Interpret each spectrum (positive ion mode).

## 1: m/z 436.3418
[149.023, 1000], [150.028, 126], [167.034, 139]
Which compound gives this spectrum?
C26H46NO4+; most likely C26H42O4 as [M+NH4]+. No structure assigned. Likely class: Benzene and substituted derivatives. Elutes at 0.6 min.
Candidates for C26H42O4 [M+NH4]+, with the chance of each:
  Dinonyl phthalate, CCCCCCCCCOC(=O)c1ccccc1C(=O)OCCCCCCCCC, p=10%
  dinonan-2-yl benzene-1,3-dicarboxylate, CCCCCCCC(C)OC(=O)c1cccc(C(=O)OC(C)CCCCCCC)c1, p=3%
  Di(2,6-dimethyl-4-heptyl) phthalate, CC(C)CC(CC(C)C)OC(=O)c1ccccc1C(=O)OC(CC(C)C)CC(C)C, p=3%
  something else, p=84%
Assigned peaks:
  149.023: C8H5O3+
  167.034: C8H7O4+

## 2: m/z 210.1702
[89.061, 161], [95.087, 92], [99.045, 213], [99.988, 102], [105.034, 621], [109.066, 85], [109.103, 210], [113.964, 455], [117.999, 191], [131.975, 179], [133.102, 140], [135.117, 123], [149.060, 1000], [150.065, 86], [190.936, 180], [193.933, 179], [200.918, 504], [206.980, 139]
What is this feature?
No annotation. Elutes at 0.6 min.

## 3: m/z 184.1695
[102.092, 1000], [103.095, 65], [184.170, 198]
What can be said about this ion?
C11H22NO+; most likely C11H21NO as [M+H]+. No structure assigned. Elutes at 0.7 min.
Assigned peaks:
  102.092: C5H12NO+ (C6H10 lost)
  184.170: C11H22NO+ (precursor)

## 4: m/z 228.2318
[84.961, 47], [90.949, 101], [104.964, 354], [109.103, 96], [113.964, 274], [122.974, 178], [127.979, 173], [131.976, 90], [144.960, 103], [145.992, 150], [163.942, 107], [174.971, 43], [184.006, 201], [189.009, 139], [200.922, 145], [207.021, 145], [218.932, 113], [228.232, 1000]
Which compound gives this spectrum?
Ion formula probably C14H30NO+. This scan alone may not settle the call. Some main peaks are unassigned, so the spectrum may be mixed. Elutes at 0.7 min.

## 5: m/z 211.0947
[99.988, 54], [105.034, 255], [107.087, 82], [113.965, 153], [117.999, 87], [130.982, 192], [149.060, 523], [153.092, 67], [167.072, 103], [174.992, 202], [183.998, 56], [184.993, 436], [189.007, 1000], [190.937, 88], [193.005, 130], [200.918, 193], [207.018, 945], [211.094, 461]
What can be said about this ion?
Ion formula probably C9H16NaO4+. This scan alone may not settle the call. Some main peaks are unassigned, so the spectrum may be mixed. Elutes at 0.7 min.

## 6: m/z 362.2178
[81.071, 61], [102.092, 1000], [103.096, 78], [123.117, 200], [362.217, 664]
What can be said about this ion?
Formula candidates: C17H32NO7+, score 0.35. Low-mass fragments fit 102.092 C5H12NO+. Elutes at 0.7 min.

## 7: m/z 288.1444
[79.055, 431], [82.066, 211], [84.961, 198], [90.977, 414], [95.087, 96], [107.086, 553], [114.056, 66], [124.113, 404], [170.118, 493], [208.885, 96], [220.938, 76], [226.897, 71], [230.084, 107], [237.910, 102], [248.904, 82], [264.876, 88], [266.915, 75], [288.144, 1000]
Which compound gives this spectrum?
C13H22NO6+; most likely C13H21NO6 as [M+H]+. No structure assigned. This scan alone may not settle the call. Elutes at 0.7 min.
Assigned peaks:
  79.055: C6H7+
  107.086: C8H11+ (C5H11NO6 lost)
  114.056: C5H8NO2+ (C8H14O4 lost)
  124.113: C8H14N+ (C5H8O6 lost)
  170.118: C9H16NO2+ (C4H6O4 lost)
  288.144: C13H22NO6+ (precursor)

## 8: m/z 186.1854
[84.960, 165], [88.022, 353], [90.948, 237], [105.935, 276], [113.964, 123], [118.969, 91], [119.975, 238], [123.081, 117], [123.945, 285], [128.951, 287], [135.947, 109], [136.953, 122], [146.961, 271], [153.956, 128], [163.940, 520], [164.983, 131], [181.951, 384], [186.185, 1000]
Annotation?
Likely inorganic or metal-containing ion. Elutes at 0.8 min.

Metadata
Listed for the study as a whole: Homo sapiens, environmental samples
MS platform: Orbitrap (Q-Exactive)
Preparation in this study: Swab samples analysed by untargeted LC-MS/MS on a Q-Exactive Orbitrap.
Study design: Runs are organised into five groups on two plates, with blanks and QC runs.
Material: swab
